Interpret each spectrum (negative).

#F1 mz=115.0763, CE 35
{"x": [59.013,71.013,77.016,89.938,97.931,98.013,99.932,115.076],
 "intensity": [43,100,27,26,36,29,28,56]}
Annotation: Ion C6H11O2-, likely [M-H]- of C6H12O2; structure open. The spectrum may be mixed. tR 2.2 min.

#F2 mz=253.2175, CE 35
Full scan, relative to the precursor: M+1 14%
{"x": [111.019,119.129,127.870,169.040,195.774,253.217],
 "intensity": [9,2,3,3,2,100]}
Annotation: Best ion formula, uncertain: C16H29O2-. tR 2.3 min.

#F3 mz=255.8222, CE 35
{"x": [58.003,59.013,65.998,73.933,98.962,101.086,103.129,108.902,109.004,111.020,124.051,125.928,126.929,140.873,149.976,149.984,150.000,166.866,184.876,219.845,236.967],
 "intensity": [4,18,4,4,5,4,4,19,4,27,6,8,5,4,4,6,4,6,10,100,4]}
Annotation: Reads as inorganic or metal-containing ion. (p = 0.65) The spectrum may be mixed. tR 2.3 min.

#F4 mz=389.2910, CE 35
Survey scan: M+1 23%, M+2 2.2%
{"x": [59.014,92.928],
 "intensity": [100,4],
 "ann": ["C2H3O2-",""]}
Annotation: Best ion formula, uncertain: C21H41O6-. (p = 0.80). tR 2.2 min.

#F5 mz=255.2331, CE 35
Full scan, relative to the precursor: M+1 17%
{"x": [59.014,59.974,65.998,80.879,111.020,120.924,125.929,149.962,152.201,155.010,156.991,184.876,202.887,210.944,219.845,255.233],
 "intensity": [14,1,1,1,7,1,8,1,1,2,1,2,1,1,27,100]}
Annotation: The ion is C16H31O2-. Possibly formed in the source. tR 2.3 min.

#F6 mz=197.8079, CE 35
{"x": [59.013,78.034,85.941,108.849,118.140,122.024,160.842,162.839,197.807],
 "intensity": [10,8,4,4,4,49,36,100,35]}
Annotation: Reads as inorganic or metal-containing ion. This scan alone may not settle the call. (p = 0.78). tR 2.2 min.

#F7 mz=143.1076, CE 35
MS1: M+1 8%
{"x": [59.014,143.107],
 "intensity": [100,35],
 "ann": ["C2H3O2- (C6H12 lost)","C8H15O2- (precursor)"]}
Annotation: Ion C8H15O2-, likely [M-H]- of C8H16O2; structure open. This scan alone may not settle the call. (p = 0.76). tR 2.2 min.
Candidates for C8H16O2 [M-H]-, with the chance of each: Hexyl acetate, CCCCCCOC(C)=O, p=22% | none of these, p=78%

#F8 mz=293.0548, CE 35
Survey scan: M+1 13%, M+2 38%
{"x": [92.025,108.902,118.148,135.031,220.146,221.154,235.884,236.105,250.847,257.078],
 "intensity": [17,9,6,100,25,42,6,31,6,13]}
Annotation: The ion is C10H14ClN2O6-. This scan alone may not settle the call. Some main peaks are unassigned, so the spectrum may be mixed. tR 2.3 min.

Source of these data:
Species: Vibrio cholerae
Acquired on: Thermo Fusion Orbitrap
Material: bacterial cells
Strain: N16961 background
Method: hilic neg
Dataset: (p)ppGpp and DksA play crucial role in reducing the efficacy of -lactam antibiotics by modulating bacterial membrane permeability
